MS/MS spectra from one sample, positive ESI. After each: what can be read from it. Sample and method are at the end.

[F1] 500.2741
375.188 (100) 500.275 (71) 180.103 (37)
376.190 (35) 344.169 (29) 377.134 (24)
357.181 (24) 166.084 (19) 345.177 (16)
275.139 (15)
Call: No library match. Ranked ion formulas (unconfirmed): C23H44NNaO7P+ (82% of fragment height). Retention 293 s.

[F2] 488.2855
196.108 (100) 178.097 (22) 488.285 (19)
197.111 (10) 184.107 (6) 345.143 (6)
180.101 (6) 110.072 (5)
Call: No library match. No confident formula. Retention 296 s.

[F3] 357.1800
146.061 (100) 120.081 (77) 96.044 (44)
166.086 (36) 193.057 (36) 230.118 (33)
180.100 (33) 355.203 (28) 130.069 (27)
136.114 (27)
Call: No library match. No confident formula. Small ions: 120.081 C8H10N+, 96.044 C5H6NO+. Retention 298 s.

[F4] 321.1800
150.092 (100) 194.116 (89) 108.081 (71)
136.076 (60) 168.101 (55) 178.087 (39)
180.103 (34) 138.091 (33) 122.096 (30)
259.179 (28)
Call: C17H25N2O4+; most likely C17H24N2O4 as [M+H]+. No structure assigned. (p = 0.86). Retention 302 s.
Peaks:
108.081 C7H10N+
122.096 C8H12N+
136.076 C8H10NO+
138.091 C8H12NO+
150.092 C9H12NO+
168.101 C9H14NO2+
178.087 C10H12NO2+
194.116 C11H16NO2+
259.179 C16H23N2O+ (loss of CH2O3)

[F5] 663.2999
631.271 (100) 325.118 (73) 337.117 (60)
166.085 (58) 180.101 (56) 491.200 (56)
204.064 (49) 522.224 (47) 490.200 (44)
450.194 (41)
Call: C35H43N4O9+; most likely C35H42N4O9 as [M+H]+. No structure assigned. A better scan would help confirm this. (p = 0.87). Retention 303 s.
Peaks:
166.085 C7H10N4O+•
180.101 C10H14NO2+
325.118 C18H17N2O4+
337.117 C19H17N2O4+
450.194 C29H26N2O3+•
490.200 C32H28NO4+
491.200 C24H31N2O9+
Chance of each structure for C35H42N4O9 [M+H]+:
COC(=O)C1C(=O)c2c([nH]c(Cc3[nH]c(C=O)c(C)c3CCO)c2C)C1c1[nH]c(CC2NC(=O)C(CCO)=C2C)c(C)c1CCC(=O)O (in silico), p=17%
something else, p=83%

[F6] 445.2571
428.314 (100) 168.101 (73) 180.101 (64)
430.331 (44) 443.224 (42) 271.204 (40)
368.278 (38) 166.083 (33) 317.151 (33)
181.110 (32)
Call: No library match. No confident formula. Retention 304 s.

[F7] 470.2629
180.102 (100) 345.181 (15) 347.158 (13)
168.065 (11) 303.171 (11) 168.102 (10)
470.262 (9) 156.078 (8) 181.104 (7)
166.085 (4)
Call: Best ion formula, uncertain: C26H36N3O5+. (p = 0.51). Retention 312 s.
Peaks:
168.065 C8H10NO3+
168.102 C9H14NO2+
180.102 C10H14NO2+
303.171 C17H23N2O3+
345.181 C19H25N2O4+
347.158 C18H23N2O5+
470.262 C26H36N3O5+ precursor

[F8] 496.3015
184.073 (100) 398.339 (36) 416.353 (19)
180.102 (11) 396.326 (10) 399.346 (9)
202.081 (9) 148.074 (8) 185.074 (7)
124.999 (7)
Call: C23H47NO8P+; most likely C23H46NO8P as [M+H]+. No structure assigned. (p = 0.82). Retention 315 s.
Peaks:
124.999 C2H6O4P+
180.102 C10H14NO2+
184.073 C5H15NO4P+
396.326 C20H47NO4P+ (loss of C3O4)

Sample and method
Organism or sample type: Homo sapiens
Acquired on: maXis
Method: aqueous extract, maXis
Material: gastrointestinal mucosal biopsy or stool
Dataset: Human dataset
Tags: Human, Gastrointestinal tract
MassIVE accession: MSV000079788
